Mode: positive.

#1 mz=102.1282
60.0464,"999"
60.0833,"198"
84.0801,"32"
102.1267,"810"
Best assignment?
Best ion formula, uncertain: C6H16N+. Observed at 5.5 min.

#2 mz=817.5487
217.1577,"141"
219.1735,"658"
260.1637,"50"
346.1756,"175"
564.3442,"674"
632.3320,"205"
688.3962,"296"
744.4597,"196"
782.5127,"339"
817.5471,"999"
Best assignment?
C48H73N4O7+; most likely C48H69N3O7 as [M+NH4]+. No structure assigned. Likely class: Benzene and substituted derivatives. Confidence 0.74. Observed at 5.3 min.
Peak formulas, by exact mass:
817.5471 precursor
782.5127 C48H68N3O6+
744.4597 C44H62N3O7+
688.3962 C40H54N3O7+
632.3320 C36H46N3O7+
564.3442 C33H46N3O5+
346.1756 C18H24N3O4+
260.1637 C16H22NO2+
219.1735 C15H23O+
217.1577 C15H21O+
Structure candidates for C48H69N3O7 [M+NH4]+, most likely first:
CC(C)(C)c1cc(Cn2c(=O)n(Cc3cc(C(C)(C)C)c(O)c(C(C)(C)C)c3)c(=O)n(C(O)c3cc(C(C)(C)C)c(O)c(C(C)(C)C)c3)c2=O)cc(C(C)(C)C)c1O (in silico) 12%
CC(C)(C)c1cc(Cn2c(=O)n(Cc3cc(C(C)(C)C)c(O)c(C(C)(C)C)c3)c(=O)n(Cc3cc(C(C)(C)C)c(O)c(C(C)(C)CO)c3)c2=O)cc(C(C)(C)C)c1O (in silico) 4%
something else 84%

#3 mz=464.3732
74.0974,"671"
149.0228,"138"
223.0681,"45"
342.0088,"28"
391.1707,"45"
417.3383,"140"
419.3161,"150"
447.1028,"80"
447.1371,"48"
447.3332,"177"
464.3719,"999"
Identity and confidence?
Best ion formula, uncertain: C28H50NO4+. This scan alone may not settle the call. Observed at 5.3 min.

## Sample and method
Sample origin: Mus musculus
Strain: C57BL/6
Time: 16 weeks of age
Treatment: high-fat diet
Material: sciatic nerve
Dataset: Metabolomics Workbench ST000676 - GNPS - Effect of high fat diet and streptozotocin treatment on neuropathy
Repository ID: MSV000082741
